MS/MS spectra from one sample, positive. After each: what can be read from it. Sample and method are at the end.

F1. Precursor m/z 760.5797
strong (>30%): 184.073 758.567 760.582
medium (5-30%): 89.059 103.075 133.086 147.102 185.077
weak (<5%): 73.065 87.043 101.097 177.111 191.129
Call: A weak lead: PC 34:2, C42H80NO8P, [M+H]+. The selected precursor is its M+2 isotope peak. Estimated probability 0.69. The spectrum may be mixed. Observed at 5.1 min. CE 20.

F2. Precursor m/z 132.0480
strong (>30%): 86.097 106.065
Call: Ion formula C5H10NOS+; adduct and structure open. This ion alone may not settle the call. Much of the strong signal is not assigned to this ion. Observed at 4.4 min. CE 20.

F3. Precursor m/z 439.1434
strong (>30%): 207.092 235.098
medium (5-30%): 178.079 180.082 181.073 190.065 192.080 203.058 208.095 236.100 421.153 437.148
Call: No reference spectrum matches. Ranked ion formulas (unconfirmed): C22H23N4O4S+, score 0.10. Observed at 4.2 min. CE 20.

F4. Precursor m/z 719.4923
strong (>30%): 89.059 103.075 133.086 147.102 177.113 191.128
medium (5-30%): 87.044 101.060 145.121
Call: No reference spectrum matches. Formula: undetermined. By mass alone: 89.059 C4H9O2+, 87.044 C4H7O2+. The spectrum may be mixed. Observed at 5.2 min. CE 20.

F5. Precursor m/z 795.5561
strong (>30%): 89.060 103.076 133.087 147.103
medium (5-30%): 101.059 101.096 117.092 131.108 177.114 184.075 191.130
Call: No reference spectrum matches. Formula: undetermined. By mass alone: 131.108 C7H15O2+, 89.060 C4H9O2+. The spectrum may be mixed. Observed at 4.3 min. CE 20.

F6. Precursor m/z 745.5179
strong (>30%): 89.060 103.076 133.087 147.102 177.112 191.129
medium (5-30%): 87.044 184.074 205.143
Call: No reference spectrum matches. Formula: undetermined. By mass alone: 89.060 C4H9O2+, 87.044 C4H7O2+. The spectrum may be mixed. Observed at 5.1 min. CE 20.

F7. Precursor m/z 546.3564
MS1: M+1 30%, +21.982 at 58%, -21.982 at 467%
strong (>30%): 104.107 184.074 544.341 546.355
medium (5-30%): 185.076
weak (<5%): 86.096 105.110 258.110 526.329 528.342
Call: Ion formula C26H54NNaO7P+; adduct and structure open. This ion alone may not settle the call. Estimated probability 0.97. Observed at 4.4 min. CE 20.
Annotated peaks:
  86.096 C5H12N+
  104.107 C5H14NO+
  546.355 C26H54NNaO7P+ (precursor)

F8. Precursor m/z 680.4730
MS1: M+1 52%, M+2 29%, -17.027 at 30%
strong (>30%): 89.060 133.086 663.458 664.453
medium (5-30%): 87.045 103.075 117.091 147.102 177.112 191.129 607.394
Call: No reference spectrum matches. Ranked ion formulas (unconfirmed): C35H70NO9S+, score 0.10. By mass alone: 89.060 C4H9O2+, 87.045 C4H7O2+. Observed at 5.2 min. CE 20.

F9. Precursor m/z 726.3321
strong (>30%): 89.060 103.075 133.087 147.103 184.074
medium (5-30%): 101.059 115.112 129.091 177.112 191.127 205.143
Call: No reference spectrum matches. Ranked ion formulas (unconfirmed): C42H48NO10+, score 0.13; C35H52NO15+, score 0.13. By mass alone: 89.060 C4H9O2+. The spectrum may be mixed. Observed at 4.2 min. CE 20.

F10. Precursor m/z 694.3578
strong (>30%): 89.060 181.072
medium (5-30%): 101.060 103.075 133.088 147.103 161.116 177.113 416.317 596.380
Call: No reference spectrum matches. Ranked ion formulas (unconfirmed): C32H57NO13P+, score 0.15. By mass alone: 89.060 C4H9O2+. The spectrum may be mixed. Observed at 4.1 min. CE 20.

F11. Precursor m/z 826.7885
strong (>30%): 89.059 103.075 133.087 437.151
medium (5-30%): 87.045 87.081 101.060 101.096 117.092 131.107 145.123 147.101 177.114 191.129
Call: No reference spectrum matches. Formula: undetermined. By mass alone: 89.059 C4H9O2+, 87.045 C4H7O2+. The spectrum may be mixed. Observed at 4.2 min. CE 20.

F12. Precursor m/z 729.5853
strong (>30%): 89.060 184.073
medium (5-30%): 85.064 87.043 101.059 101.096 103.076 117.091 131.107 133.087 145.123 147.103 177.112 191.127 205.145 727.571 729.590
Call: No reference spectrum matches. Ranked ion formulas (unconfirmed): C40H82NaO9+, score 0.11. By mass alone: 89.060 C4H9O2+, 87.043 C4H7O2+. The spectrum may be mixed. Observed at 4.3 min. CE 20.

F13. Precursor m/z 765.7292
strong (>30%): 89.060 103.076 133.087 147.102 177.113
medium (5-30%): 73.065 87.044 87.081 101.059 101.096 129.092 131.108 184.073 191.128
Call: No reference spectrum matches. Formula: undetermined. By mass alone: 131.108 C7H15O2+, 89.060 C4H9O2+, 87.044 C4H7O2+. The spectrum may be mixed. Observed at 4.3 min. CE 20.

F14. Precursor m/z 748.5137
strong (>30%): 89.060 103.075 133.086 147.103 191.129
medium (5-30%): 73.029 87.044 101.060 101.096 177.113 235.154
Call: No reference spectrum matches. Ranked ion formulas (unconfirmed): C39H75NO10P+, score 0.31; C35H74NO15+, score 0.18; C40H75ClNO9+, score 0.14. By mass alone: 89.060 C4H9O2+, 87.044 C4H7O2+, 73.029 C3H5O2+. The spectrum may be mixed. Observed at 4.2 min. CE 20.

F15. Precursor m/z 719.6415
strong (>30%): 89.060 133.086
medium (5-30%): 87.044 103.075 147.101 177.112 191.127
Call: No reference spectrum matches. Formula: undetermined. By mass alone: 89.060 C4H9O2+, 87.044 C4H7O2+. The spectrum may be mixed. Observed at 5.1 min. CE 20.

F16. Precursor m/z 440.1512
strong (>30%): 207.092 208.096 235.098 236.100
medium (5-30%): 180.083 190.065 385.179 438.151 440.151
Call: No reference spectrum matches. Ranked ion formulas (unconfirmed): C15H26N3O12+, score 0.21. Observed at 4.8 min. CE 20.

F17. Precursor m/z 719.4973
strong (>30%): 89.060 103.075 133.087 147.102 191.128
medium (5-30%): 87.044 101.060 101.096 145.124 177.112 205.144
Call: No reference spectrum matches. Ranked ion formulas (unconfirmed): C38H71O12+, score 0.12. By mass alone: 89.060 C4H9O2+, 87.044 C4H7O2+. The spectrum may be mixed. Observed at 4.2 min. CE 20.

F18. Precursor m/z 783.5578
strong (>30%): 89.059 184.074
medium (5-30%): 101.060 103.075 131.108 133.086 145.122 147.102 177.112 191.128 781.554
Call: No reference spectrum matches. Formula: undetermined. By mass alone: 131.108 C7H15O2+, 89.059 C4H9O2+. The spectrum may be mixed. Observed at 5.1 min. CE 20.

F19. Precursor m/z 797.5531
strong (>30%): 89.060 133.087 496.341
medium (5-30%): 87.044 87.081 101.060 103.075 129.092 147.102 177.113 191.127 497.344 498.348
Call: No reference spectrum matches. Formula: undetermined. By mass alone: 89.060 C4H9O2+, 87.044 C4H7O2+. The spectrum may be mixed. Observed at 5.2 min. CE 20.

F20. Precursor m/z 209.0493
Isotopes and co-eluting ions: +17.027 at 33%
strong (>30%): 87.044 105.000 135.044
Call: Ion C7H13O5S+, likely [M+H]+ of C7H12O5S; structure open. This scan alone may not settle the call. Estimated probability 0.92. Observed at 5.1 min. CE 20.
Annotated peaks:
  87.044 C4H7O2+
  105.000 C3H5O2S+
Chance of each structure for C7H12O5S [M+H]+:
  COC(=O)CCS(=O)CCC(=O)O (in silico), p=18%
  not listed, p=82%

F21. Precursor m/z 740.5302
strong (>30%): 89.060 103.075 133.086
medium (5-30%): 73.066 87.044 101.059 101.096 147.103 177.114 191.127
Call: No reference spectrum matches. Ranked ion formulas (unconfirmed): C41H74NO10+, score 0.22. By mass alone: 89.060 C4H9O2+, 87.044 C4H7O2+. The spectrum may be mixed. Observed at 4.3 min. CE 20.

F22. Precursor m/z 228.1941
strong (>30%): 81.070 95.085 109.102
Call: Ion formula C13H26NO2+; adduct and structure open. Estimated probability 1.00. Observed at 4.7 min. CE 20.
Annotated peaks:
  81.070 C6H9+
  95.085 C7H11+
  109.102 C8H13+

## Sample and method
Source: Homo sapiens
MS platform: Bruker Impact II QqTOF
Clinical group: compensated NAFLD-related cirrhosis
Material: serum
Method: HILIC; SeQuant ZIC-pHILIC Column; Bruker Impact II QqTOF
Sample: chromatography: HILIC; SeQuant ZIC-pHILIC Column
Data set: Cirrhosis-related metabolomics study
Repository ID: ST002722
